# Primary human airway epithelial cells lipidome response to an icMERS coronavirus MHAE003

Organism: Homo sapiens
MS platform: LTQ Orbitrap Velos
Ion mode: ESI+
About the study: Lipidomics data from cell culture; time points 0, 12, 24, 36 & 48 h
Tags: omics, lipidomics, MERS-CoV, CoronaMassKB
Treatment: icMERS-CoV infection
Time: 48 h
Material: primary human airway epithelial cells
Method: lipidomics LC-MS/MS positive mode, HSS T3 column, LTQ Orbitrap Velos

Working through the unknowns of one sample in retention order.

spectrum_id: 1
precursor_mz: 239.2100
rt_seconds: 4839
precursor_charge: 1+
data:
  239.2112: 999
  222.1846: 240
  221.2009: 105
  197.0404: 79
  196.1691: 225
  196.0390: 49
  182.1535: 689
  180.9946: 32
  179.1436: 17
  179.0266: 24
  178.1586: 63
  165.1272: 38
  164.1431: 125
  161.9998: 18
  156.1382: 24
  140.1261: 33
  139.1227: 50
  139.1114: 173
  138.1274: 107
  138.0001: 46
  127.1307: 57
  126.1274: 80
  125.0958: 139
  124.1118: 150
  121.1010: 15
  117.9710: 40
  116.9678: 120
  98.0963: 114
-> Ion C14H27N2O+, likely [M+H]+ of C14H26N2O; structure open. Confidence 0.71.
Peak formulas, by exact mass: 98.0963: C6H12N+; 124.1118: C8H14N+; 125.0958: C8H13O+; 126.1274: C8H16N+; 138.1274: C9H16N+; 139.1114: C9H15O+; 139.1227: C8H15N2+; 164.1431: C11H18N+ loss of C3H9NO; 165.1272: C11H17O+ loss of C3H10N2; 178.1586: C12H20N+ loss of C2H7NO; 182.1535: C11H20NO+ loss of C3H7N; 196.1691: C12H22NO+ loss of C2H5N; 221.2009: C14H25N2+ loss of H2O; 222.1846: C14H24NO+ loss of NH3; 239.2112: precursor

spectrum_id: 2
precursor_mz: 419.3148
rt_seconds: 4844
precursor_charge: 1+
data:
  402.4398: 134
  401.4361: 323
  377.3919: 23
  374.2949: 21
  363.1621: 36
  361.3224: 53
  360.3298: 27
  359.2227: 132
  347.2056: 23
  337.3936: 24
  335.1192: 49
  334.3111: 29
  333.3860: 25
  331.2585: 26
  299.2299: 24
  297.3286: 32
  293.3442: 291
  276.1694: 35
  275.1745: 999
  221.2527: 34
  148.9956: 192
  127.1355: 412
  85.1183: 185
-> Best ion formula, uncertain: C26H43O4+. This scan alone may not settle the call. Some main peaks are unassigned, so the spectrum may be mixed.

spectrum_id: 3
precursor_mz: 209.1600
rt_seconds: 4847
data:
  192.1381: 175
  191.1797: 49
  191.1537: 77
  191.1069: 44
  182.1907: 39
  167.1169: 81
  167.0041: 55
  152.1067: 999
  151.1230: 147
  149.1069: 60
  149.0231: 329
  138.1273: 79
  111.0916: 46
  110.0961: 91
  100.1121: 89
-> Unassigned.

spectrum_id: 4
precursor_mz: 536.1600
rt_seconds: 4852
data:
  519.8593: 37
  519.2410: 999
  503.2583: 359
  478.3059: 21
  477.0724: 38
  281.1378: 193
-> Reads as siloxane background ion. This scan alone may not settle the call. Confidence 0.93.

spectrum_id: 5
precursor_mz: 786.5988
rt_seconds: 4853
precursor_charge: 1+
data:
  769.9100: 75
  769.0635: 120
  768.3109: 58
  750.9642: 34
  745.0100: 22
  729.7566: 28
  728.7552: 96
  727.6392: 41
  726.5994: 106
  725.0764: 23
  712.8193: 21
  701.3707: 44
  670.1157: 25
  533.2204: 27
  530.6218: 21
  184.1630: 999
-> Best ion formula, uncertain: C44H85NO8P+. Some main peaks are unassigned, so the spectrum may be mixed.

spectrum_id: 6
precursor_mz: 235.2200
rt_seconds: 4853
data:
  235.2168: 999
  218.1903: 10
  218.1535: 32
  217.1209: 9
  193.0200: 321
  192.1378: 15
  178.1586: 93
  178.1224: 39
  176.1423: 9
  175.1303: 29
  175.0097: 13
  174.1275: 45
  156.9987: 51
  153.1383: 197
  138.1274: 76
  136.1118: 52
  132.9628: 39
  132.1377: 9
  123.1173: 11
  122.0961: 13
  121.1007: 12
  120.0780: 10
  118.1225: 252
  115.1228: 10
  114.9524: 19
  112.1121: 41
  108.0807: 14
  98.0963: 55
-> Unknown.

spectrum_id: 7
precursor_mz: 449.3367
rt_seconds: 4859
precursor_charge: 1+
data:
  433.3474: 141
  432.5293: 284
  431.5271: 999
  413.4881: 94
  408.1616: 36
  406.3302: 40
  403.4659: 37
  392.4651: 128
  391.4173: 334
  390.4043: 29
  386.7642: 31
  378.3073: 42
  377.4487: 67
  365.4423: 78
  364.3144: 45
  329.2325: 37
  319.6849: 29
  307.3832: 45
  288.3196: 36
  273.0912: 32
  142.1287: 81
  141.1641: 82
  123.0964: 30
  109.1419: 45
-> Best ion formula, uncertain: C26H45N2O4+. This scan alone may not settle the call. Some main peaks are unassigned, so the spectrum may be mixed.

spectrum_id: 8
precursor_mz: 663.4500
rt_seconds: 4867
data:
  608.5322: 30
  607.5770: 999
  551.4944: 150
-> Ion formula C42H64O4P+; adduct and structure open. This scan alone may not settle the call. Some main peaks are unassigned, so the spectrum may be mixed.

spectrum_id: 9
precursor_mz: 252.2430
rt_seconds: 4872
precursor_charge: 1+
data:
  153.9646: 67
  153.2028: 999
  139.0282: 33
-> Ion formula C15H30N3+; adduct and structure open. This scan alone may not settle the call. Some main peaks are unassigned, so the spectrum may be mixed.

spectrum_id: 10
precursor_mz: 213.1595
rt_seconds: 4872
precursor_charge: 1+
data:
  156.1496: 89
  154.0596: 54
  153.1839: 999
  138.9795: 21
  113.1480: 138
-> Best ion formula, uncertain: C11H21N2O2+. Some main peaks are unassigned, so the spectrum may be mixed.

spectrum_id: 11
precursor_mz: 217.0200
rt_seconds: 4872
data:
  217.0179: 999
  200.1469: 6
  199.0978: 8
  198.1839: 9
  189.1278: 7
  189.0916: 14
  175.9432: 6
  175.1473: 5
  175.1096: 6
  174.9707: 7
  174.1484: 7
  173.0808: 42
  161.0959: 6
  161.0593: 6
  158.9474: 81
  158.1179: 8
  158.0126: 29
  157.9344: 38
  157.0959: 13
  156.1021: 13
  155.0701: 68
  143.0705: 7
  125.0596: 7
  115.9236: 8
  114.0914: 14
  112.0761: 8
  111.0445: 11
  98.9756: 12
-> Not annotated.

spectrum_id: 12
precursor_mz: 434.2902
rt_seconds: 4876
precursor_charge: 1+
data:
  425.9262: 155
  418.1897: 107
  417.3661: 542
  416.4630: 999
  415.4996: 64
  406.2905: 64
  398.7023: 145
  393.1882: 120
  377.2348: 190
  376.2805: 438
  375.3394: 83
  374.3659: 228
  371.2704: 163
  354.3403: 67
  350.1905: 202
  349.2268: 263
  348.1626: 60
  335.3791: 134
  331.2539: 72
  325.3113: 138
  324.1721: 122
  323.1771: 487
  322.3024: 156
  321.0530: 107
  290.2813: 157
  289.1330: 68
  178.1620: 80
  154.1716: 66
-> Best ion formula, uncertain: C25H40NO5+. This scan alone may not settle the call. Some main peaks are unassigned, so the spectrum may be mixed.

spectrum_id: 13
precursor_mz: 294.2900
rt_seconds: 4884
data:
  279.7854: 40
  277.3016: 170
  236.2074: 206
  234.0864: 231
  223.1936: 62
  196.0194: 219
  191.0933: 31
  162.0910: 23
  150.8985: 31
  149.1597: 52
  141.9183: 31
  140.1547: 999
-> Ion C18H36N3+, likely [M+H]+ of C18H35N3; structure open. This scan alone may not settle the call. Confidence 0.81.

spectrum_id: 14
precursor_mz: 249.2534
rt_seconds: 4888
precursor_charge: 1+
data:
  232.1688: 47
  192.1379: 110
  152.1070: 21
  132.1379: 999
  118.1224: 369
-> Fragments with one fitting formula: 132.1379 C7H18NO+, 118.1224 C6H16NO+.

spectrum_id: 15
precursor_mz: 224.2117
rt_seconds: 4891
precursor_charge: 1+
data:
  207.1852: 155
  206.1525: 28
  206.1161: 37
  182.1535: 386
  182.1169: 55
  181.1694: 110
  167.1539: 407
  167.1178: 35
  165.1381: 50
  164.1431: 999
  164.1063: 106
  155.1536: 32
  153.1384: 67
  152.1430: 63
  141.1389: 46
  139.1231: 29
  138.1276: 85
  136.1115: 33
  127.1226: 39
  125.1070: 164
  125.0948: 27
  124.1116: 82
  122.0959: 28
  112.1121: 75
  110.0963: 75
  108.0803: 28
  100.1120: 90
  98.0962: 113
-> Ion C13H26N3+, likely [M+H]+ of C13H25N3; structure open. Confidence 0.87.
Peak formulas, by exact mass: 98.0962: C6H12N+; 100.1120: C6H14N+; 110.0963: C7H12N+; 112.1121: C7H14N+; 124.1116: C8H14N+; 125.1070: C7H13N2+ loss of C6H13N; 138.1276: C9H16N+ loss of C4H10N2; 141.1389: C8H17N2+ loss of C5H9N; 152.1430: C10H18N+ loss of C3H8N2; 153.1384: C9H17N2+ loss of C4H9N; 164.1431: C11H18N+ loss of C2H8N2; 165.1381: C10H17N2+ loss of C3H9N; 167.1539: C10H19N2+ loss of C3H7N; 181.1694: C11H21N2+ loss of C2H5N; 207.1852: C13H23N2+ loss of NH3
Ranked candidates for C13H25N3 [M+H]+: CC(C)C1N2CC3(C)CN1CC(C)(C2)C3N: 11%; not listed: 89%
